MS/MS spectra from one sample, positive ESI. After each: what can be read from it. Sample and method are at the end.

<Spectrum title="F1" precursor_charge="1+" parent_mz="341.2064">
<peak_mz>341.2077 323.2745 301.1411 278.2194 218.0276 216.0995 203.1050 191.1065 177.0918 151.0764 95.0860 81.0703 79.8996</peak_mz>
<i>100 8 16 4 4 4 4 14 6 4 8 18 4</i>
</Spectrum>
By mass alone: 95.0860 C7H11+, 81.0703 C6H9+. RT = 407 s

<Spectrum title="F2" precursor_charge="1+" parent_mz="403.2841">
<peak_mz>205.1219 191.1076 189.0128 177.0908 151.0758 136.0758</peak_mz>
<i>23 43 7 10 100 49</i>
<assignment>"C13H17O2+" "C12H15O2+" "" "C11H13O2+" "C9H11O2+" ""</assignment>
</Spectrum>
Composition C25H39O4+; not identified further. This scan alone may not settle the call. Confidence 0.98. RT = 427 s

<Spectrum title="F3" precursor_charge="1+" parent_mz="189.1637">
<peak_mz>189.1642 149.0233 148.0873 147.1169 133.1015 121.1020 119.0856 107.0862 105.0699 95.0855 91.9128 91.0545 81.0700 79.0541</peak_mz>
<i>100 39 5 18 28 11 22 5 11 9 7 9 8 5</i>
<assignment>"C14H21+ (precursor)" "" "" "C11H15+ loss of C3H6" "C10H13+ loss of C4H8" "C9H13+ loss of C5H8" "C9H11+ loss of C5H10" "C8H11+ loss of C6H10" "C8H9+ loss of C6H12" "C7H11+ loss of C7H10" "" "C7H7+ loss of C7H14" "C6H9+" "C6H7+"</assignment>
</Spectrum>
Composition C14H21+; not identified further. Confidence 1.00. RT = 431 s.
Structure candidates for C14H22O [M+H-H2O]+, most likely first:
- C=C(C)C1CCC2(C)CCC(O)C=C2C1 7%
- CC1(O)CCC2C=CCC3C(C21)C3(C)C (in silico) 3%
- CC1=CC2(C=CC(C)O2)C(C(C)C)CC1 3%
- something else 87%

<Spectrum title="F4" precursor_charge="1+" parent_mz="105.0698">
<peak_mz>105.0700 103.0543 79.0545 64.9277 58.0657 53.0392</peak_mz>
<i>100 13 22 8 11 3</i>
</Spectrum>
Composition C8H9+; not identified further. RT = 451 s

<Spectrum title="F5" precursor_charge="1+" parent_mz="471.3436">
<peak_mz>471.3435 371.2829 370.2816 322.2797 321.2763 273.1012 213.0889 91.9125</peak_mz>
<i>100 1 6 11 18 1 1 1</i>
<assignment>"C28H48NaO4+ (precursor)" "" "" "" "C19H38NaO2+" "" "C12H14NaO2+" ""</assignment>
</Spectrum>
Tentative composition C28H48NaO4+. This ion alone may not settle the call. Confidence 0.82. RT = 452 s

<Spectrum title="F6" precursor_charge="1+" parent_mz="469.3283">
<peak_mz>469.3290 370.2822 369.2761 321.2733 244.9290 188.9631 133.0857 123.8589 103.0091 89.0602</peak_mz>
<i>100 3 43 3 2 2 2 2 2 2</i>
<assignment>"C28H46NaO4+ (precursor)" "" "C23H38NaO2+" "" "" "" "" "" "" ""</assignment>
</Spectrum>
Likely formula C28H46O4 ([M+Na]+, ion C28H46NaO4+). Confidence 0.72. RT = 455 s

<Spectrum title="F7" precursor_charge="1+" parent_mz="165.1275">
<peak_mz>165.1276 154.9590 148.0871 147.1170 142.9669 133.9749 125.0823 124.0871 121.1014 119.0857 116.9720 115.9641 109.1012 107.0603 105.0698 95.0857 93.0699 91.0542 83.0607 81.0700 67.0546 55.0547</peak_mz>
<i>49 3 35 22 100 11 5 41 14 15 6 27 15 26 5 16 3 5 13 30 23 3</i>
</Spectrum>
Tentative composition C11H17O+. RT = 489 s

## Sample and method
Organism or sample type: Rattus norvegicus
Acquired on: Q Exactive
Preparation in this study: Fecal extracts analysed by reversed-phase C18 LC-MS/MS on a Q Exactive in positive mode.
Sample: setting: normal light-dark cycle; material: feces; treatment: prebiotic diet
Title: ONR Primary - Rat - fecal
MassIVE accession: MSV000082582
